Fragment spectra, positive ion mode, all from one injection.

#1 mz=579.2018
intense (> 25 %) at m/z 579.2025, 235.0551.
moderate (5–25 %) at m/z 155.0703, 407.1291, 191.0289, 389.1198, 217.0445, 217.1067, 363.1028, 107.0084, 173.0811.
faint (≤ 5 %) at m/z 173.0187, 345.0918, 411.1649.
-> No confident match or formula. Eluted at 7.0 min.

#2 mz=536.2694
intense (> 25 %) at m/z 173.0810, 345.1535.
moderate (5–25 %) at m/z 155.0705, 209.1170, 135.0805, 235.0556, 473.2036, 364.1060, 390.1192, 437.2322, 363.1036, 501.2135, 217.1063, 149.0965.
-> By mass alone: 155.0705 C8H11O3+, 149.0965 C10H13O+, 135.0805 C9H11O+. Eluted at 7.0 min.

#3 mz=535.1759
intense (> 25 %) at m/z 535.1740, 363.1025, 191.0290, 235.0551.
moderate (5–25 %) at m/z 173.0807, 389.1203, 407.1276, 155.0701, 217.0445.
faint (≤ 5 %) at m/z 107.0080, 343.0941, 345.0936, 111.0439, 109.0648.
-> Neutral losses: C6H10O4 to 389.1203. By mass alone: 109.0648 C7H9O+. Eluted at 7.0 min.

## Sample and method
Source given for the study: environmental samples
Instrument: Q Exactive
Preparation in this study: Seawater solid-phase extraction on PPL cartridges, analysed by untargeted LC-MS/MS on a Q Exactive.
Extract: PPL solid-phase extraction
Material: coastal sea water DOM
Data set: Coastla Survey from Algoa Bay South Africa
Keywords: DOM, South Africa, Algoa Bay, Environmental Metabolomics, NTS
